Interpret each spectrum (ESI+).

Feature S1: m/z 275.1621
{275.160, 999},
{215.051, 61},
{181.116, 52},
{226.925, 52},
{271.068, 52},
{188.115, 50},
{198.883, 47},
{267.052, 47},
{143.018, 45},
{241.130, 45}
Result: The ion is C15H24NaO3+. Another ion of the same compound would help confirm this. It comes off at 7.1 min.

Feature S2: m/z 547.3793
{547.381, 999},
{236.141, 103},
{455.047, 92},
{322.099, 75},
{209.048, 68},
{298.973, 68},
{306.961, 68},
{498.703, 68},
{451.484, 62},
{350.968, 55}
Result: Best ion formula, uncertain: C27H56NaO9+. Another ion of the same compound would help confirm this. It comes off at 7.1 min.

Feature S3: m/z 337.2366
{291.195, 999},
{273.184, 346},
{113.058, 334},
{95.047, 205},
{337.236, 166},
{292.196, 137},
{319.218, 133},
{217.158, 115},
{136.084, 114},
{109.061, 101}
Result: Precursor loses C2H6O to 291.195. Likely formula C20H32O4 ([M+H]+, ion C20H33O4+). (p = 0.72). It comes off at 7.2 min.

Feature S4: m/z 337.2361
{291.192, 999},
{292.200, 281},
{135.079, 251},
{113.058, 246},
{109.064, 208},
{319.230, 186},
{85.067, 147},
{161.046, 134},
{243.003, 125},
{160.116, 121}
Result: Precursor loses C2H6O to 291.192. The ion is C20H33O4+. This scan alone may not settle the call. Some main peaks are unassigned, so the spectrum may be mixed. It comes off at 7.2 min.

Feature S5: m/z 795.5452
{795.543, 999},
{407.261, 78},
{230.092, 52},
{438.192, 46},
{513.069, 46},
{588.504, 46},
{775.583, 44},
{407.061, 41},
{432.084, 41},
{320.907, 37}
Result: Best ion formula, uncertain: C39H80NaO14+. Another ion of the same compound would help confirm this. It comes off at 7.3 min.

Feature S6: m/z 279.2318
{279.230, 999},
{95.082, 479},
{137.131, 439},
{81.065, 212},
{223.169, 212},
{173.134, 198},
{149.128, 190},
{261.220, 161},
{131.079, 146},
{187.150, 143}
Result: Precursor loses H2O to 261.220, C4H8 to 223.169. The ion is C18H31O2+. Some main peaks are unassigned, so the spectrum may be mixed. It comes off at 7.3 min.

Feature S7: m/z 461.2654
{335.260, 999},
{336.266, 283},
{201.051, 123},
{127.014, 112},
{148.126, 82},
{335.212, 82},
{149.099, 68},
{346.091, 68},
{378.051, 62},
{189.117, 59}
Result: Peaks explained: 201.051 C5H14O6P+, 127.014 C2H8O4P+. Best ion formula, uncertain: C23H42O7P+. It comes off at 7.4 min.

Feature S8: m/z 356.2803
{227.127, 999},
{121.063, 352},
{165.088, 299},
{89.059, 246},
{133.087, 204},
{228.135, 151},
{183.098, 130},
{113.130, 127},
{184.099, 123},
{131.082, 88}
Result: Best ion formula, uncertain: C20H38NO4+. This scan alone may not settle the call. (p = 0.88). It comes off at 7.5 min.

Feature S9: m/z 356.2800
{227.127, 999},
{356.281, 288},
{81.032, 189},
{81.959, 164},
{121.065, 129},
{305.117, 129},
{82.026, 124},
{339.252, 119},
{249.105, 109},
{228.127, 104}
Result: Precursor loses NH3 to 339.252. Best ion formula, uncertain: C20H38NO4+. (p = 0.80). It comes off at 7.5 min.

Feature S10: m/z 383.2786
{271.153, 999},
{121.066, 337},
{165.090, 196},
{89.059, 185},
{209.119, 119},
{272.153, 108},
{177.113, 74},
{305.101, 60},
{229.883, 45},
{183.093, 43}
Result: Peaks explained: 271.153 C14H23O5+, 165.090 C10H13O2+, 121.066 C8H9O+. [M+H]+ of C22H38O5; best candidate, uncertain: Triton X-45(n=4), CC(C)(C)CC(C)(C)c1ccc(OCCOCCOCCOCCO)cc1. (p = 0.64). It comes off at 7.5 min.
Chance of each structure for C22H38O5 [M+H]+: Triton X-45(n=4), CC(C)(C)CC(C)(C)c1ccc(OCCOCCOCCOCCO)cc1 (0.64) | other (0.36)

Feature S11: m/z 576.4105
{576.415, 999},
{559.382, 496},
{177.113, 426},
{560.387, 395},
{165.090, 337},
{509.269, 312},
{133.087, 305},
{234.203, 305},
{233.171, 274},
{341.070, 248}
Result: Precursor loses NH3 to 559.382. It comes off at 7.6 min.

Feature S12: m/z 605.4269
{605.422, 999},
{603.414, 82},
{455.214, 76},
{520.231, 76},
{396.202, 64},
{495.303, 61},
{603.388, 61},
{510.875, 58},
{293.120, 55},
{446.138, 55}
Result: Best ion formula, uncertain: C30H62NaO10+. This scan alone may not settle the call. It comes off at 7.6 min.

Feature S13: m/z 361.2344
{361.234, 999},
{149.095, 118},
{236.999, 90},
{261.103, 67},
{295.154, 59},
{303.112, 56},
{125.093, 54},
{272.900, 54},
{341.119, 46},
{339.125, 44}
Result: Best ion formula, uncertain: C20H34NaO4+. This scan alone may not settle the call. It comes off at 7.6 min.

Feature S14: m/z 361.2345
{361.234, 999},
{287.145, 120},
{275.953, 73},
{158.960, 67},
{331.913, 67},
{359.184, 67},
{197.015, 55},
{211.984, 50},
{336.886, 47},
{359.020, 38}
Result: Best ion formula, uncertain: C20H34NaO4+. This scan alone may not settle the call. It comes off at 7.6 min.

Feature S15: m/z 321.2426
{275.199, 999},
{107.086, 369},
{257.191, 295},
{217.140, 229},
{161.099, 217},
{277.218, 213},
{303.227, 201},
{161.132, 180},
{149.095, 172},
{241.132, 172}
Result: Precursor loses C2H6O to 275.199. The ion is C20H33O3+. It comes off at 7.7 min.

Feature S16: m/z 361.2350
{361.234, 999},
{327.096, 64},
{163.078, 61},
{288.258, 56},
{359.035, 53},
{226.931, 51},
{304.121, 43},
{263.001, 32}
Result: Best ion formula, uncertain: C20H34NaO4+. This scan alone may not settle the call. It comes off at 7.7 min.

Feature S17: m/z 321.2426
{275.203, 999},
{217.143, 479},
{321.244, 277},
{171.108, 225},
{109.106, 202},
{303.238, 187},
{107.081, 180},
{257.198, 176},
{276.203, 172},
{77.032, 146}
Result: Best ion formula, uncertain: C20H33O3+. Some main peaks are unassigned, so the spectrum may be mixed. It comes off at 7.7 min.

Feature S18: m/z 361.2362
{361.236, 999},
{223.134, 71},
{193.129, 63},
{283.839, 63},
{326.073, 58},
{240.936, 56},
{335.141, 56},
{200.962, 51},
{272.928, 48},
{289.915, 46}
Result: Best ion formula, uncertain: C20H34NaO4+. This scan alone may not settle the call. It comes off at 7.7 min.

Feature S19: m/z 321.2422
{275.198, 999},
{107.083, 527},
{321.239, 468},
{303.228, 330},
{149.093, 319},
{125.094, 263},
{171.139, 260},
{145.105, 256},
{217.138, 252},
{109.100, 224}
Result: Precursor loses C2H6O to 275.198. The ion is C20H33O3+. Some main peaks are unassigned, so the spectrum may be mixed. It comes off at 7.7 min.

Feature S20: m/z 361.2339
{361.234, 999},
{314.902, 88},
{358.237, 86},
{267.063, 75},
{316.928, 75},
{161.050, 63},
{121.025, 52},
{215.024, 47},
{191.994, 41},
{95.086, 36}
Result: Best ion formula, uncertain: C20H34NaO4+. This scan alone may not settle the call. It comes off at 7.7 min.

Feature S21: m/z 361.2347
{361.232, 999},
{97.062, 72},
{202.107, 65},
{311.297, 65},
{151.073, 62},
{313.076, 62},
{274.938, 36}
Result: Best ion formula, uncertain: C20H34NaO4+. This scan alone may not settle the call. It comes off at 7.7 min.

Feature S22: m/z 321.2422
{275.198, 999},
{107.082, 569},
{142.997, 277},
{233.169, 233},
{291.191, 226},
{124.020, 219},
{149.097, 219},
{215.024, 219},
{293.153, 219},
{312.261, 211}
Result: Precursor loses C2H6O to 275.198. The ion is C20H33O3+. Some main peaks are unassigned, so the spectrum may be mixed. It comes off at 7.7 min.

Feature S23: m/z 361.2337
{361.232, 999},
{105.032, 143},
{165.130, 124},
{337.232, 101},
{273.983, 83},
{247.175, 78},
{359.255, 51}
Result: Best ion formula, uncertain: C20H34NaO4+. This scan alone may not settle the call. It comes off at 7.7 min.

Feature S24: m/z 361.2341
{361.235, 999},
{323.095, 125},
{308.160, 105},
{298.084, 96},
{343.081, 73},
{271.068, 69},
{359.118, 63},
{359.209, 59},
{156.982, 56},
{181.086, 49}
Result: Best ion formula, uncertain: C20H34NaO4+. This scan alone may not settle the call. It comes off at 7.7 min.

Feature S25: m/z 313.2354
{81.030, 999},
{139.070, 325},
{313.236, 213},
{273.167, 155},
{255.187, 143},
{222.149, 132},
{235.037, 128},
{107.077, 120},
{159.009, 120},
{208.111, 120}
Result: Best ion formula, uncertain: C18H33O4+. This scan alone may not settle the call. Some main peaks are unassigned, so the spectrum may be mixed. It comes off at 7.7 min.

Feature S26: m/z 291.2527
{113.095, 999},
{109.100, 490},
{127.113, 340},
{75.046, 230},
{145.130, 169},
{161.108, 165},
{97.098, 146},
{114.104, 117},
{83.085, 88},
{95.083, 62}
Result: [M+H]+ of C16H34O4; a weak lead is Luperox 101, CC(C)(C)OOC(C)(C)CCC(C)(C)OOC(C)(C)C or something close to it. This scan alone may not settle the call. (p = 0.70). It comes off at 7.8 min.
Chance of each structure for C16H34O4 [M+H]+: Luperox 101, CC(C)(C)OOC(C)(C)CCC(C)(C)OOC(C)(C)C (0.29) | other (0.71)

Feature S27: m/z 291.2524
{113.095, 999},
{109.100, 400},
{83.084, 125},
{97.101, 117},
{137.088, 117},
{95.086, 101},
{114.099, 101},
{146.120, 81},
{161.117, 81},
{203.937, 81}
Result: Peaks explained: 113.095 C7H13O+, 109.100 C8H13+, 97.101 C7H13+, 83.084 C6H11+. [M+H]+ of C16H34O4; best candidate, uncertain: Luperox 101, CC(C)(C)OOC(C)(C)CCC(C)(C)OOC(C)(C)C. (p = 0.63). It comes off at 7.9 min.
Chance of each structure for C16H34O4 [M+H]+: Luperox 101, CC(C)(C)OOC(C)(C)CCC(C)(C)OOC(C)(C)C (0.63) | other (0.37)

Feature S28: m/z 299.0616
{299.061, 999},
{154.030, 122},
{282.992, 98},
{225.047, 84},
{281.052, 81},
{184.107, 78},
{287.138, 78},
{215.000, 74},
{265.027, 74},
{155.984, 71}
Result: Precursor loses H2O to 281.052. Best ion formula, uncertain: C20H12OP+. May be an in-source fragment. It comes off at 7.9 min.

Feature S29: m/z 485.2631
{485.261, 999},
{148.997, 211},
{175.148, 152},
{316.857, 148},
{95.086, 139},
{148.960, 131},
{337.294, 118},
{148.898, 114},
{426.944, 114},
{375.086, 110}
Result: Main product ions: 175.148 C13H19+, 148.997 C2H7NaO4P+, 95.086 C7H11+. Likely formula C23H43O7P ([M+Na]+, ion C23H43NaO7P+). It comes off at 7.9 min.

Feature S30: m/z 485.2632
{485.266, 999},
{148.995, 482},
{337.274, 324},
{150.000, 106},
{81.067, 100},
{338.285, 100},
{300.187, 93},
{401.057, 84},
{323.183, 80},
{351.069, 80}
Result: Best ion formula, uncertain: C23H43NaO7P+. It comes off at 7.9 min.

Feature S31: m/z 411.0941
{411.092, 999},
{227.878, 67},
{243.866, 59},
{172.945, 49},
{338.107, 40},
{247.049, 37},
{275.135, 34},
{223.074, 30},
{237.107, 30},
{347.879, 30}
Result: Best ion formula, uncertain: C22H16N2NaO5+. This scan alone may not settle the call. It comes off at 8.0 min.

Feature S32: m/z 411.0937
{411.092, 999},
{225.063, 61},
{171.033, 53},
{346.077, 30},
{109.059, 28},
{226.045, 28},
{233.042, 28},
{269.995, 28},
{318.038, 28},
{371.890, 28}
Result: Best ion formula, uncertain: C22H16N2NaO5+. This scan alone may not settle the call. It comes off at 8.0 min.

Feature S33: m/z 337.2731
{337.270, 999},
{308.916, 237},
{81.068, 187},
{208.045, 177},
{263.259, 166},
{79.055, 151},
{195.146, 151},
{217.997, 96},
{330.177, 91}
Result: The ion is C21H37O3+. This scan alone may not settle the call. It comes off at 8.0 min.

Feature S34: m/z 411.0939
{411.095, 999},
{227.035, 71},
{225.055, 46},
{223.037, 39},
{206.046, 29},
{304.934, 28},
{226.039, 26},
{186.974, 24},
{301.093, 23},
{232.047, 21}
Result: Best ion formula, uncertain: C22H16N2NaO5+. This scan alone may not settle the call. (p = 0.69). It comes off at 8.0 min.

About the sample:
Organism or sample type: Citrus sinensis
Mass spectrometer: maXis 4G
Run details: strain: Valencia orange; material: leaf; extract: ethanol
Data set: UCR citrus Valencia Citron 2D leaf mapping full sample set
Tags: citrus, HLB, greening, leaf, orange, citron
